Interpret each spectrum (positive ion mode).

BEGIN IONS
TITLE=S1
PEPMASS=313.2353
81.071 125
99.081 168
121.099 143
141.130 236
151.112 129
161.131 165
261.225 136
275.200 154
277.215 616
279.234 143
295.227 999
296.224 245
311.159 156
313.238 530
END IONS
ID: Ion C18H33O4+, likely [M+H]+ of C18H32O4; structure open. RT = 5.5 min.
Assigned peaks: 313.238 C18H33O4+ (precursor); 295.227 C18H31O3+; 277.215 C18H29O2+; 161.131 C12H17+; 151.112 C10H15O+; 99.081 C6H11O+

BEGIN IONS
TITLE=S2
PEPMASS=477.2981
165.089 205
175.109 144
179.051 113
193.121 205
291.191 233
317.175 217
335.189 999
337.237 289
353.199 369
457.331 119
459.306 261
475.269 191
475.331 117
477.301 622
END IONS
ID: No formula scored well. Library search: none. RT = 5.7 min

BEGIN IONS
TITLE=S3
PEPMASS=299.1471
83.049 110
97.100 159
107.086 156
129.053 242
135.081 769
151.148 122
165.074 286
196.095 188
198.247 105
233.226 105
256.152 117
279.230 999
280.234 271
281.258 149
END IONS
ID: Tentative composition C15H23O6+. This scan alone may not settle the call. Some main peaks are unassigned, so the spectrum may be mixed. RT = 6.5 min

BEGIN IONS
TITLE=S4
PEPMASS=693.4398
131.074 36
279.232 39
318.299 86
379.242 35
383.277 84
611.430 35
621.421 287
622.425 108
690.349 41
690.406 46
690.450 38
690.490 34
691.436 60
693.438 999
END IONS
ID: No formula scored well. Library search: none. RT = 6.6 min

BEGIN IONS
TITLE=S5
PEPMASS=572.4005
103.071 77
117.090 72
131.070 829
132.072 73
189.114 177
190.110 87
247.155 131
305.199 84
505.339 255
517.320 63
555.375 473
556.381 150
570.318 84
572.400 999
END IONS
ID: Tentative composition C27H58NO11+. This scan alone may not settle the call. RT = 5.8 min.
Assigned peaks: 572.400 C27H58NO11+ (precursor); 555.375 C27H55O11+; 505.339 C26H49O9+; 305.199 C18H27NO3+•; 247.155 C15H21NO2+•; 189.114 C12H15NO+•; 131.070 C6H11O3+; 117.090 C6H13O2+

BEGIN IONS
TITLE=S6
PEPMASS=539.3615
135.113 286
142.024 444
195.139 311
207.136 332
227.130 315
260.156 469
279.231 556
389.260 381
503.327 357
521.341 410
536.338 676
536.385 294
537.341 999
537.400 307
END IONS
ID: No formula scored well. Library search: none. RT = 6.1 min

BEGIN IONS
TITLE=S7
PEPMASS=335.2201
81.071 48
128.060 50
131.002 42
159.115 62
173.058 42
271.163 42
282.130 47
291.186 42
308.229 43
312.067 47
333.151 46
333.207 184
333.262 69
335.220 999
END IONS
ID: Tentative composition C20H31O4+. RT = 6.7 min

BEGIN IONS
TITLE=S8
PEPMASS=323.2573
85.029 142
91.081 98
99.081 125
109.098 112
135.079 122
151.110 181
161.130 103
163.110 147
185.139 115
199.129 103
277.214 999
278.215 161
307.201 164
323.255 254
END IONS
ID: Ion C20H35O3+, likely [M+H]+ of C20H34O3; structure open. RT = 5.7 min.
Assigned peaks: 323.255 C20H35O3+ (precursor); 277.214 C18H29O2+; 163.110 C11H15O+; 99.081 C6H11O+; 85.029 C4H5O2+

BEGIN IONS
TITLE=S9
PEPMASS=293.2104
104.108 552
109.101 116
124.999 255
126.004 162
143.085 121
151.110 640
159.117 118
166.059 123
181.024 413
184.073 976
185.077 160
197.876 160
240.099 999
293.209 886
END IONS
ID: By mass alone: 159.117 C12H15+, 109.101 C8H13+. No formula scored well. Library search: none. RT = 7.2 min

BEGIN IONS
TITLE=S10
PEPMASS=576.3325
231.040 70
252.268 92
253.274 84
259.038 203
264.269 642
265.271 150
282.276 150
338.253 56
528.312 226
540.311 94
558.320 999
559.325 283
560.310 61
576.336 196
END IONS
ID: Precursor loses H2O to 558.320. Formula candidates: C35H46NO6+, score 0.66. Under C35H46NO6+: fragment formulas: 558.320 C35H44NO5+, 540.311 C35H42NO4+, 528.312 C34H42NO4+, 338.253 C16H36NO6+, 264.269 C18H34N+, 252.268 C17H34N+. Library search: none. RT = 6.6 min

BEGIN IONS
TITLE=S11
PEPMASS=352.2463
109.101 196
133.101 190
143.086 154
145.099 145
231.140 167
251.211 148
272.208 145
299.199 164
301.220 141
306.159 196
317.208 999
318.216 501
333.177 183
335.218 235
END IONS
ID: Tentative composition C20H34NO4+. RT = 5.9 min

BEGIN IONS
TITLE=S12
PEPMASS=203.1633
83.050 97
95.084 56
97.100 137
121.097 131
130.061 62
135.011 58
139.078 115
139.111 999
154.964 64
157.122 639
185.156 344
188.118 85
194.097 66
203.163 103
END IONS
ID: Ion C11H23O3+, likely [M+H]+ of C11H22O3; structure open. RT = 5.2 min.
Assigned peaks: 203.163 C11H23O3+ (precursor); 157.122 C9H17O2+; 139.111 C9H15O+; 97.100 C7H13+; 83.050 C5H7O+

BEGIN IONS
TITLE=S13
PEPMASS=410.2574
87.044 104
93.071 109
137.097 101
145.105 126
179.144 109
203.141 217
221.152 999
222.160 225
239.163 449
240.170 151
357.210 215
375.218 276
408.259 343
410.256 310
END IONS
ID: By mass alone: 137.097 C9H13O+, 93.071 C7H9+, 87.044 C4H7O2+. No formula scored well. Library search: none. RT = 5.3 min

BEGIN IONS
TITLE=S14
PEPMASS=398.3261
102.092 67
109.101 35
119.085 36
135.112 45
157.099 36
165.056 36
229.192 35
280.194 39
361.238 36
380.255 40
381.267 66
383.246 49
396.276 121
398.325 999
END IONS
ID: By mass alone: 135.112 C5H15N2O2+, 109.101 C8H13+, 102.092 C5H12NO+. No formula scored well. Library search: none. RT = 5.7 min

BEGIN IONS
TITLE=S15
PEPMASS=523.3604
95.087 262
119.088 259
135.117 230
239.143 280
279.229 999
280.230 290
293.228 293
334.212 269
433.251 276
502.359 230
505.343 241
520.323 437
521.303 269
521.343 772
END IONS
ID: Tentative composition C30H51O7+. Some main peaks are unassigned, so the spectrum may be mixed. RT = 6.1 min

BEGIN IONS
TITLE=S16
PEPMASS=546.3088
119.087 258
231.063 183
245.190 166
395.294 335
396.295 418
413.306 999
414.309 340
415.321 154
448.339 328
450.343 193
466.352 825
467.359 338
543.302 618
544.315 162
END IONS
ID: Tentative composition C27H48NO8S+. RT = 5.7 min.
Assigned peaks: 466.352 C27H48NO5+; 448.339 C27H46NO4+; 415.321 C24H47O3S+; 413.306 C24H45O3S+; 396.295 C19H42NO7+; 395.294 C24H43O2S+; 245.190 C17H25O+

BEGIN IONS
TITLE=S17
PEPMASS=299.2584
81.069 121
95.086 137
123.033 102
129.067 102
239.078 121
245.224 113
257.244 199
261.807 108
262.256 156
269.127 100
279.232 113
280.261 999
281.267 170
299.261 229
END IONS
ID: Tentative composition C18H35O3+. This scan alone may not settle the call. Some main peaks are unassigned, so the spectrum may be mixed. RT = 6.4 min

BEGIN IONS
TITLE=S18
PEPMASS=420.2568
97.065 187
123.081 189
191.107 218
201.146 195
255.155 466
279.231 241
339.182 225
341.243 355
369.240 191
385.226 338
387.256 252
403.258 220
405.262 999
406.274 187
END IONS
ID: By mass alone: 123.081 C8H11O+, 97.065 C6H9O+. No formula scored well. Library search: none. RT = 5.5 min

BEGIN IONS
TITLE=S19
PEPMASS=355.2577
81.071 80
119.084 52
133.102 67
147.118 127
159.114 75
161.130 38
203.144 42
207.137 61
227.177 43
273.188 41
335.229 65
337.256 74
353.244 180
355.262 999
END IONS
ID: Tentative composition C22H36NaO2+. This scan alone may not settle the call. RT = 5.3 min.
Assigned peaks: 355.262 C22H36NaO2+ (precursor); 203.144 C14H19O+; 147.118 C11H15+; 133.102 C10H13+; 119.084 C9H11+; 81.071 C6H9+

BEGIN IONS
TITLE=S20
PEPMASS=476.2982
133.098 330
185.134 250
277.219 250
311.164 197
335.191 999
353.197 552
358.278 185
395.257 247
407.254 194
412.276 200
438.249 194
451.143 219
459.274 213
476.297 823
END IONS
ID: Precursor loses NH3 to 459.274. No formula scored well. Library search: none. RT = 5.4 min

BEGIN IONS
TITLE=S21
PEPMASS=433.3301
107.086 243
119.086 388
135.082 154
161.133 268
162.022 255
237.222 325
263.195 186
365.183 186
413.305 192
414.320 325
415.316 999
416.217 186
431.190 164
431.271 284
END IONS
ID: By mass alone: 161.133 C12H17+, 119.086 C9H11+, 107.086 C8H11+. No formula scored well. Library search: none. RT = 6.7 min

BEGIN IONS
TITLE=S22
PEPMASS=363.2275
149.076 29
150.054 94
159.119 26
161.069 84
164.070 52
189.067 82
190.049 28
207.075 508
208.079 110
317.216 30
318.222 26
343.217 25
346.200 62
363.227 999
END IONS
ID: Tentative composition C20H31N2O4+. RT = 5.4 min.
Assigned peaks: 363.227 C20H31N2O4+ (precursor); 346.200 C20H28NO4+; 207.075 C10H11N2O3+; 190.049 C10H8NO3+; 164.070 C9H10NO2+; 150.054 C8H8NO2+

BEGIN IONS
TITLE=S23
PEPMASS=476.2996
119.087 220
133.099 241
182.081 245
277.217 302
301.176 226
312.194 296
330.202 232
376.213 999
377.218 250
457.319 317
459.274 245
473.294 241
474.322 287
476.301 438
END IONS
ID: Tentative composition C27H42NO6+. RT = 6.1 min

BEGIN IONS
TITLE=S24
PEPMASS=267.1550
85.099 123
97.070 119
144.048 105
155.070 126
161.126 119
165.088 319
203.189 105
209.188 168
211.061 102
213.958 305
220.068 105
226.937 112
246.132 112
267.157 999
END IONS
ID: Tentative composition C13H24NaO4+. This ion alone may not settle the call. Some main peaks are unassigned, so the spectrum may be mixed. RT = 7.1 min

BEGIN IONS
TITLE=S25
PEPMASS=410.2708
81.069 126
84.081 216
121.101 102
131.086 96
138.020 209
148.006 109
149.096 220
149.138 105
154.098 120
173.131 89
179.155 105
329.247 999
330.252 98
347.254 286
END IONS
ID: By mass alone: 149.138 C5H17N4O+, 131.086 C10H11+, 121.101 C9H13+, 84.081 C5H10N+, 81.069 C6H9+. Often a marker: 84.081 (lysine or pipecolate immonium); isomers are possible. No formula scored well. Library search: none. RT = 7.0 min

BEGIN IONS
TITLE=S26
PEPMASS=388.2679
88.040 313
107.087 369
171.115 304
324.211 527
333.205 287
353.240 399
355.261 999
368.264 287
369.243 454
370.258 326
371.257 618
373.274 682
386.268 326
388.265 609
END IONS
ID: Precursor loses H2O to 370.258, HF to 368.264. By mass alone: 88.040 C3H6NO2+. No formula scored well. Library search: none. RT = 5.8 min

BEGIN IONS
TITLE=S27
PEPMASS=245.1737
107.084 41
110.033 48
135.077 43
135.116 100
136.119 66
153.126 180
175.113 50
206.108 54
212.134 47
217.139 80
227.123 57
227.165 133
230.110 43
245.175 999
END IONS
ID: Ion formula C13H25O4+; adduct and structure open. RT = 6.2 min

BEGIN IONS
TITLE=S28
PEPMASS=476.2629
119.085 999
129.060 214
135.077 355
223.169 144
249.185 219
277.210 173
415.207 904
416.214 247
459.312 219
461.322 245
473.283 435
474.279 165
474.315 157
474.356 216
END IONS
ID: By mass alone: 119.085 C9H11+. No formula scored well. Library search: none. RT = 6.5 min

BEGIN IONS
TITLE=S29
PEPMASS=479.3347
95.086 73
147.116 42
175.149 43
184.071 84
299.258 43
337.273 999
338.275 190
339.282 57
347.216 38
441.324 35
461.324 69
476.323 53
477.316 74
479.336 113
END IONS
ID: Tentative composition C28H47O6+. RT = 7.0 min.
Assigned peaks: 479.336 C28H47O6+ (precursor); 461.324 C28H45O5+; 337.273 C21H37O3+; 299.258 C18H35O3+; 147.116 C11H15+; 95.086 C7H11+

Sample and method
Source: Mus musculus
MS platform: maXis
Preparation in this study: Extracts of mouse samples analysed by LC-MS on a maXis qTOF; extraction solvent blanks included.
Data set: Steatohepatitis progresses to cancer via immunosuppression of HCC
